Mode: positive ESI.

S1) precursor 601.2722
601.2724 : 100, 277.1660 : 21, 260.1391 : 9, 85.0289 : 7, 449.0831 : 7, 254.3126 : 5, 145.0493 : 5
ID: Losses from the precursor: C12H20O10 to 277.1660. Fragments with one fitting formula: 85.0289 C4H5O2+. Candidate ion formulas, none certain: C26H41N4O12+ (score 0.22, explains 72%). RT 3.4 min.

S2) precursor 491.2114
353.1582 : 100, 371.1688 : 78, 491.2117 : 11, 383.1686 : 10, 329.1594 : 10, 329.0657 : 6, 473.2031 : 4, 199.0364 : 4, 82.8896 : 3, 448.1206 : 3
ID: Ion formula probably C21H32N4NaO8+. Another ion of the same compound would help confirm this. Estimated probability 0.89. RT 3.5 min.

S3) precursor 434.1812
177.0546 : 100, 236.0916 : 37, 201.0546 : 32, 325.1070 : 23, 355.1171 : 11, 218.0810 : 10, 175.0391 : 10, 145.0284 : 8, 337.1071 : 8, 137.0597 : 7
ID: Ion formula probably C22H28NO8+. Estimated probability 0.77. RT 4.1 min.

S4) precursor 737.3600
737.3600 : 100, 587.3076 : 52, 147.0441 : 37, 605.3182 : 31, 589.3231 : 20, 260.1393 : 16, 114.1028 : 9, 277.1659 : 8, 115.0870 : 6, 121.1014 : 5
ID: Losses from the precursor: C5H8O4 to 605.3182. C35H53N4O13+; most likely C35H52N4O13 as [M+H]+. No structure assigned. Estimated probability 0.77. RT 4.3 min.

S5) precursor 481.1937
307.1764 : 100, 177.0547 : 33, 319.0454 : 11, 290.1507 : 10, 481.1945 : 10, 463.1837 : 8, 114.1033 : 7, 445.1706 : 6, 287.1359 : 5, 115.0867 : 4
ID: C21H29N4O9+; most likely C21H28N4O9 as [M+H]+. No structure assigned. RT 3.6 min.

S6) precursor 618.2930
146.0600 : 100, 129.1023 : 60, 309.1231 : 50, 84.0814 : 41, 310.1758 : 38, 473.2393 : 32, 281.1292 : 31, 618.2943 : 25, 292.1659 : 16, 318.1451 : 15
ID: Fragments with one fitting formula: 84.0814 C5H10N+. Often a marker: 84.0814 (lysine or pipecolate immonium); isomers are possible. RT 3.4 min.

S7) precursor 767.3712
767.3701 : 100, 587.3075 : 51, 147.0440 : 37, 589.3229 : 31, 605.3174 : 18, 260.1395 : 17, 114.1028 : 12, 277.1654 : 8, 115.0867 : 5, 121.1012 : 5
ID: Losses from the precursor: C6H10O5 to 605.3174, C6H12O6 to 587.3075. Fragments with one fitting formula: 121.1012 C9H13+, 115.0867 C5H11N2O+, 114.1028 C5H12N3+. RT 4.1 min.

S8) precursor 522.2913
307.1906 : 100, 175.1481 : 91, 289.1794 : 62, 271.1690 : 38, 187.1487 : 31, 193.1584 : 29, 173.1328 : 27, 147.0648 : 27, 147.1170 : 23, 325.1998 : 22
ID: C24H44NO11+; most likely C24H40O11 as [M+NH4]+. No structure assigned. Estimated probability 0.98. RT 3.9 min.

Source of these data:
Organism or sample type: Albizia julibrissin
Instrument: Orbitrap Fusion
Setting: botanical garden, adult live plants
Material: leaf
Title: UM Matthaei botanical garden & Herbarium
Tags: Plant peptides
MassIVE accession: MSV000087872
